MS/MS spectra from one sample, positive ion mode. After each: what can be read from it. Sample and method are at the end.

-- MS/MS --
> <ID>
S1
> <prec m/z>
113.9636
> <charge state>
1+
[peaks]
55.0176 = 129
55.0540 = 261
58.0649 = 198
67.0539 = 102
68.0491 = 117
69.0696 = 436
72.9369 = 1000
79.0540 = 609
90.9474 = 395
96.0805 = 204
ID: Likely iron adduct ion: FeC2H4NO+. A better scan would help confirm this. (p = 0.95). RT = 6.6 min

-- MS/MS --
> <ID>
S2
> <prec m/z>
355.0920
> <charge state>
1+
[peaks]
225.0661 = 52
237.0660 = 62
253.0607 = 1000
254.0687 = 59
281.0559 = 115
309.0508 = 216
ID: Precursor loses C2H6O to 309.0508. Candidate ion formulas, none certain: C18H15N2O6+, score 0.47. RT = 6.6 min

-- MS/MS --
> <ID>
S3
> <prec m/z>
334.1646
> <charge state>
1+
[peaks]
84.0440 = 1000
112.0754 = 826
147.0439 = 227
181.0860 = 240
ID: Best ion formula, uncertain: C18H24NO5+. (p = 0.54). RT = 6.6 min.
Peaks:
84.0440 C4H6NO+
112.0754 C6H10NO+
147.0439 C9H7O2+
181.0860 C10H13O3+

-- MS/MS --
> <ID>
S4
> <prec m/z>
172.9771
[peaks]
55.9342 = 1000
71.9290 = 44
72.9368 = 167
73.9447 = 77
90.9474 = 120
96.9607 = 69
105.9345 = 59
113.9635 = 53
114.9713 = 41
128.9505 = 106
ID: Likely inorganic or metal-containing ion. (p = 0.80). RT = 6.7 min

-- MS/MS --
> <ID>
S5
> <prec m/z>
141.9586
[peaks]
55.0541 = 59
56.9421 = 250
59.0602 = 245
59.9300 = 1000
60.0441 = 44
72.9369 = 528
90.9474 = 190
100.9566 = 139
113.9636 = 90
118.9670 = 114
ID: Likely inorganic or metal-containing ion. (p = 0.80). RT = 6.7 min

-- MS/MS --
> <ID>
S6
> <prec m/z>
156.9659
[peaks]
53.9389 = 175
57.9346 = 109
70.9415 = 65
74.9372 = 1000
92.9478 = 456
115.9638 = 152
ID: Likely inorganic or metal-containing ion. (p = 0.80). RT = 6.7 min

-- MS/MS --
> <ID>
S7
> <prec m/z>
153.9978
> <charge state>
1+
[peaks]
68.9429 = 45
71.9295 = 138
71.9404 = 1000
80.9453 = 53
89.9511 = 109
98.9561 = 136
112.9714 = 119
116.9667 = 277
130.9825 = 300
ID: Likely inorganic or metal-containing ion. (p = 0.80). RT = 6.7 min

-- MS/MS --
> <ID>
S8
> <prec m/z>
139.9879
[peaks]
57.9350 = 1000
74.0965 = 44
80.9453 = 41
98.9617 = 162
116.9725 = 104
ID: Likely inorganic or metal-containing ion. (p = 0.80). RT = 6.7 min

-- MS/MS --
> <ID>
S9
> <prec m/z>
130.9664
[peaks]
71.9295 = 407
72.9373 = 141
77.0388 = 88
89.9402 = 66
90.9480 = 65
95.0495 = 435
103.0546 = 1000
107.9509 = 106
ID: Likely inorganic or metal-containing ion. A better scan would help confirm this. (p = 0.78). RT = 6.8 min

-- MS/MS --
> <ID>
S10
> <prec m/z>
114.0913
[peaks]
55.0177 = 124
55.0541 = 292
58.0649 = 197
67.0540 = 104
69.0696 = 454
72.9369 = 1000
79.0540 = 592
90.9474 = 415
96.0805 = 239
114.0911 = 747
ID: Ion C6H12NO+, likely [M+H]+ of C6H11NO; structure open. (p = 0.79). RT = 6.8 min.
Candidates, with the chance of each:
Caprolactam, OC1=NCCCCC1 as [M+H]+ 12%
Aminocaproic acid, NCCCCCC(=O)O as [M+H-H2O]+ 4%
Leucine, CC(C)CC(N)C(=O)O as [M+H-H2O]+ 4%
3-iminohexan-2-one, CCCC(=N)C(C)=O as [M+H]+ 3%
not listed 77%
Peaks:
55.0177 C3H3O+ (loss of C3H9N)
55.0541 C4H7+ (loss of C2H5NO)
58.0649 C3H8N+ (loss of C3H4O)
67.0540 C5H7+ (loss of CH5NO)
69.0696 C5H9+ (loss of CH3NO)
79.0540 C6H7+ (loss of H2O + NH3)
96.0805 C6H10N+ (loss of H2O)
114.0911 C6H12NO+ precursor

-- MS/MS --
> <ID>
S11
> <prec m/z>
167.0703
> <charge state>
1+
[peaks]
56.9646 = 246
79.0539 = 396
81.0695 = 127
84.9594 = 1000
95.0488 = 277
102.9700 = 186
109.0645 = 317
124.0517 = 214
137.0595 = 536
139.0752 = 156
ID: The ion is C9H11O3+. A better scan would help confirm this. (p = 0.98). RT = 6.9 min.
Candidates, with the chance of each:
2,4-Dimethoxybenzaldehyde, COc1ccc(C=O)c(OC)c1 as [M+H]+ 31%
2-(hydroxymethyl)-3,5-dimethoxyphenol, COc1cc(O)c(CO)c(OC)c1 as [M+H-H2O]+ 8%
4-(hydroxymethyl)-3,5-dimethoxyphenol, COc1cc(O)cc(OC)c1CO as [M+H-H2O]+ 5%
not listed 56%
Peaks:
79.0539 C6H7+ (loss of C3H4O3)
81.0695 C6H9+ (loss of C3H2O3)
95.0488 C6H7O+ (loss of C3H4O2)
109.0645 C7H9O+ (loss of C2H2O2)
124.0517 C7H8O2+•
137.0595 C8H9O2+ (loss of CH2O)
139.0752 C8H11O2+ (loss of CO)

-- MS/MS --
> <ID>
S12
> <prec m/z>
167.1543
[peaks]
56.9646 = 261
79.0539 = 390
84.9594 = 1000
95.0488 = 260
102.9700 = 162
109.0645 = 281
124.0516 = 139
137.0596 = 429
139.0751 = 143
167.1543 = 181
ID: Best ion formula, uncertain: C10H19N2+. This spectrum alone may not be enough to confirm it. Much of the strong signal is not assigned to this ion. RT = 6.9 min

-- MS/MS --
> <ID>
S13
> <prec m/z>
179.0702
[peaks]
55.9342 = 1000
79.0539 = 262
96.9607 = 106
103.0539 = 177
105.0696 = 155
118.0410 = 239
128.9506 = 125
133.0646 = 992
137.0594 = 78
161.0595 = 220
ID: Ion C10H11O3+, likely [M+H]+ of C10H10O3; structure open. A better scan would help confirm this. (p = 0.86). RT = 6.9 min.
Peaks:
79.0539 C6H7+
103.0539 C8H7+ (loss of C2H4O3)
105.0696 C8H9+ (loss of C2H2O3)
118.0410 C8H6O+•
133.0646 C9H9O+ (loss of CH2O2)
137.0594 C8H9O2+ (loss of C2H2O)
161.0595 C10H9O2+ (loss of H2O)

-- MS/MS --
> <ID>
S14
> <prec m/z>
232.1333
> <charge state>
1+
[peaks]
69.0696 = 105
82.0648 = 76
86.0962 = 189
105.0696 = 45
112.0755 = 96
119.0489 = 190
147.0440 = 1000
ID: [M+H]+ of C14H17NO2; best candidate, uncertain: 3-(4-hydroxyphenyl)-1-piperidin-1-ylprop-2-en-1-one, O=C(C=Cc1ccc(O)cc1)N1CCCCC1. (p = 0.56). RT = 6.9 min.
Candidates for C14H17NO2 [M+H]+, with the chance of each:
3-(4-hydroxyphenyl)-1-piperidin-1-ylprop-2-en-1-one, O=C(C=Cc1ccc(O)cc1)N1CCCCC1 56%
not listed 44%
Peaks:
69.0696 C5H9+
82.0648 C5H8N+
86.0962 C5H12N+
105.0696 C8H9+
112.0755 C6H10NO+
119.0489 C8H7O+
147.0440 C9H7O2+ (loss of C5H11N)

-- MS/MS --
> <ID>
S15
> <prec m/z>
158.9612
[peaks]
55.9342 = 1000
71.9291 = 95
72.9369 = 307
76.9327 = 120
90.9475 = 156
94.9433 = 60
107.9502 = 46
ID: Likely inorganic or metal-containing ion. (p = 0.80). RT = 6.9 min

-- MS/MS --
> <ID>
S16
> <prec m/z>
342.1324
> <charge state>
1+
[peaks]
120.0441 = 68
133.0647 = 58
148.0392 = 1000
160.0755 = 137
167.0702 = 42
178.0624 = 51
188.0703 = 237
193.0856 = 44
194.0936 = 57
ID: Best ion formula, uncertain: C17H21NNaO5+. Another ion of the same compound would help confirm this. (p = 0.72). RT = 6.9 min.
Peaks:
120.0441 C7H6NO+
133.0647 C9H9O+
148.0392 C8H6NO2+
160.0755 C10H10NO+
167.0702 C9H11O3+
178.0624 C11H9NNa+
188.0703 C11H10NO2+
193.0856 C11H13O3+
194.0936 C12H13NNa+

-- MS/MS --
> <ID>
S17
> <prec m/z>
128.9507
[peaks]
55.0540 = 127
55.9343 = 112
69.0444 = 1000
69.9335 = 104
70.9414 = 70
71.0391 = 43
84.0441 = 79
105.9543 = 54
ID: Best ion formula, uncertain: C2H3Cl2O2+. This spectrum alone may not be enough to confirm it. Much of the strong signal is not assigned to this ion. RT = 7.0 min

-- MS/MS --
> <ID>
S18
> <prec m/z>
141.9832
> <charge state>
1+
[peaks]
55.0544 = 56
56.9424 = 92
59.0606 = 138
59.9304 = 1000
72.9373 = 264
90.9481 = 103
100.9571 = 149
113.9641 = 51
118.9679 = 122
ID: Likely inorganic or metal-containing ion. (p = 0.80). RT = 7.0 min

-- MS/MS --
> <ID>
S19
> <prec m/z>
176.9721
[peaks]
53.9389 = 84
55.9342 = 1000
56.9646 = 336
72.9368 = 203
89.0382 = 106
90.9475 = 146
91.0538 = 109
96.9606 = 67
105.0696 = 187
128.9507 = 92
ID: Likely inorganic or metal-containing ion. (p = 0.80). RT = 7.1 min

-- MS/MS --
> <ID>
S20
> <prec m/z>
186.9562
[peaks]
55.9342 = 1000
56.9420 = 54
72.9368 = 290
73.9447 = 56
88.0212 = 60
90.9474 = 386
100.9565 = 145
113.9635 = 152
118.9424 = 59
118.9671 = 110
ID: Likely inorganic or metal-containing ion. (p = 0.80). RT = 7.1 min

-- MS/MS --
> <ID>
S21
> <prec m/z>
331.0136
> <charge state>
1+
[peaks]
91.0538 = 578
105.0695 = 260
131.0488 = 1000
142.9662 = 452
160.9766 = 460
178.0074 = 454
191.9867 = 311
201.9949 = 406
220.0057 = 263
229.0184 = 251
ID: Fragments with one fitting formula: 105.0695 C8H9+, 91.0538 C7H7+. RT = 7.1 min

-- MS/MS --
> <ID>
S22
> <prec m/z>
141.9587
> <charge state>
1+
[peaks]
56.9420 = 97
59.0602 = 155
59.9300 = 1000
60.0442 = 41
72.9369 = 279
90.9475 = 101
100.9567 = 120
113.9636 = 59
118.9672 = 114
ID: Likely inorganic or metal-containing ion. (p = 0.80). RT = 7.2 min

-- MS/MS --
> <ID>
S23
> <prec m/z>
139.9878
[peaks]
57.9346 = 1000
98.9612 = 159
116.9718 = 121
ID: Likely inorganic or metal-containing ion. (p = 0.80). RT = 7.2 min

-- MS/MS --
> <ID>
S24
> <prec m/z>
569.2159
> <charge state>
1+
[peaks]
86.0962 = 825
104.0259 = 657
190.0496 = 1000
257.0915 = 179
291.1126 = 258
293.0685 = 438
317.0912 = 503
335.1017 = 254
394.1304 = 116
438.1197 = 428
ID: Fragments with one fitting formula: 86.0962 C5H12N+. RT = 7.2 min

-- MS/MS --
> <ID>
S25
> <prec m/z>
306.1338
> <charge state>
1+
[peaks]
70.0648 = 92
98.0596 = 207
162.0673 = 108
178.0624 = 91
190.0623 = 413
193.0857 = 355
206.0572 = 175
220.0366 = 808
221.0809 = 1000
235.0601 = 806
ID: [M+H]+ of C16H19NO5; a weak lead is COc1cc(C=CC(=O)N2CCCC2=O)cc(OC)c1OC or something close to it. (p = 0.52). RT = 7.2 min.
Candidates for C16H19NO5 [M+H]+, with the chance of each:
COc1cc(C=CC(=O)N2CCCC2=O)cc(OC)c1OC 27%
not listed 73%
Peaks:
70.0648 C4H8N+
98.0596 C5H8NO+
162.0673 C10H10O2+•
190.0623 C11H10O3+•
193.0857 C11H13O3+
206.0572 C11H10O4+•
220.0366 C11H8O5+•
221.0809 C12H13O4+ (loss of C4H7NO)
235.0601 C12H11O5+ (loss of C4H9N)

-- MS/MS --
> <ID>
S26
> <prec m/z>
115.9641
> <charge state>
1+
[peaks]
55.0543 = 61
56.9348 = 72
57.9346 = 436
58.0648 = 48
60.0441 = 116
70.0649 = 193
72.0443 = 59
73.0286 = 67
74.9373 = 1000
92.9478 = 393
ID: Likely nickel adduct ion: NiC2H4NO+. (p = 0.86). RT = 7.3 min

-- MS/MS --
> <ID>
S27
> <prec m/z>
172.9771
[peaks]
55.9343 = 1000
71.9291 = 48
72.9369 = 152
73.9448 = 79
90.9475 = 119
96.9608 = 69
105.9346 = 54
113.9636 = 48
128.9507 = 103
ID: Likely inorganic or metal-containing ion. (p = 0.80). RT = 7.3 min

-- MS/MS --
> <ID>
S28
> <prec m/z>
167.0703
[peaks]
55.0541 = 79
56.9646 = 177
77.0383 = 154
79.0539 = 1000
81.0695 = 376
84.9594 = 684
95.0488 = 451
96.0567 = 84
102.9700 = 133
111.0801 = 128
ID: Ion C9H11O3+, likely [M+H]+ of C9H10O3; structure open. (p = 0.89). RT = 7.4 min.
Candidates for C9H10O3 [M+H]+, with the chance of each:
2,3-Dimethoxybenzaldehyde, COc1cccc(C=O)c1OC 25%
2,4-Dimethoxybenzaldehyde, COc1ccc(C=O)c(OC)c1 10%
not listed 65%
Peaks:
55.0541 C4H7+
77.0383 C6H5+ (loss of C3H6O3)
79.0539 C6H7+ (loss of C3H4O3)
81.0695 C6H9+ (loss of C3H2O3)
95.0488 C6H7O+ (loss of C3H4O2)
111.0801 C7H11O+ (loss of C2O2)

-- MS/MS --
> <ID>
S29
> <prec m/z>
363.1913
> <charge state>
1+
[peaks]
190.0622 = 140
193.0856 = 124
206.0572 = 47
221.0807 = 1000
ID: [M+H]+ of C19H26N2O5; best candidate, uncertain: COc1cc(C=CC(=O)NCCCN2CCCC2=O)cc(OC)c1OC. (p = 0.68). RT = 7.4 min.
Candidates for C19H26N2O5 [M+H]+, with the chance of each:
COc1cc(C=CC(=O)NCCCN2CCCC2=O)cc(OC)c1OC 68%
COc1cc(C=CC(=O)N2CCC(N(C)C)CC2=O)cc(OC)c1OC 3%
not listed 29%
Peaks:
190.0622 C11H10O3+•
193.0856 C11H13O3+
221.0807 C12H13O4+

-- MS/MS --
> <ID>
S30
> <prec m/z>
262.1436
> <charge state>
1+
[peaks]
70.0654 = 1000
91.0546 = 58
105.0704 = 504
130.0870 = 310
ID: [M+H]+ of C15H19NO3; a weak lead is methyl (2S)-1-(3-phenylpropanoyl)pyrrolidine-2-carboxylate, COC(=O)C1CCCN1C(=O)CCc1ccccc1 or something close to it. (p = 0.51). RT = 7.4 min.
Candidates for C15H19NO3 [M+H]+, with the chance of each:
methyl (2S)-1-(3-phenylpropanoyl)pyrrolidine-2-carboxylate, COC(=O)C1CCCN1C(=O)CCc1ccccc1 37%
not listed 63%
Peaks:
70.0654 C4H8N+
91.0546 C7H7+
105.0704 C8H9+
130.0870 C6H12NO2+

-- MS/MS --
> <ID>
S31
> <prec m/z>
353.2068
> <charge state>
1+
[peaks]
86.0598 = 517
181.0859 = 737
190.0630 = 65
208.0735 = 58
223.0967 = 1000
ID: Candidate ion formulas, none certain: C18H29N2O5+, score 0.84. If right, neutral C18H28N2O5, [M+H]+. Under C18H29N2O5+: peaks explained: 223.0967 C12H15O4+, 181.0859 C10H13O3+, 86.0598 C4H8NO+. RT = 7.4 min

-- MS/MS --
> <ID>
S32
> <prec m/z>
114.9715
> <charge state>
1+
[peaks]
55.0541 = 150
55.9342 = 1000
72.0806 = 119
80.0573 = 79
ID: Likely iron adduct ion: FeC2H5NO+. A better scan would help confirm this. (p = 0.95). RT = 7.5 min

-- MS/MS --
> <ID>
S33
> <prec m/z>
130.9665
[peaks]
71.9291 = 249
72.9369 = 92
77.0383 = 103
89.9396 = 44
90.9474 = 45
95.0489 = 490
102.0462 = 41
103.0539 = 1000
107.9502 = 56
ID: Likely inorganic or metal-containing ion. A better scan would help confirm this. (p = 0.78). RT = 7.5 min

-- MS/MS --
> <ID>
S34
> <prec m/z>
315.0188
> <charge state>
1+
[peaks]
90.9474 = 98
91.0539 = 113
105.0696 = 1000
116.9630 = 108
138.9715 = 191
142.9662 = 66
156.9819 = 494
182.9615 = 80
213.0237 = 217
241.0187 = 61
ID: Likely inorganic or metal-containing ion. (p = 0.80). RT = 7.5 min

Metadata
Organism: Piper
Acquired on: Orbitrap ID-X
Preparation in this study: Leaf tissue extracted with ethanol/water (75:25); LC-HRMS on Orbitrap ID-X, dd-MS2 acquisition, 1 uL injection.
Extract: ethanol/water 75:25
Method: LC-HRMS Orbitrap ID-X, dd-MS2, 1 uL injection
Material: leaf
Dataset: Piper Plants LC-HRMS Screening
Tags: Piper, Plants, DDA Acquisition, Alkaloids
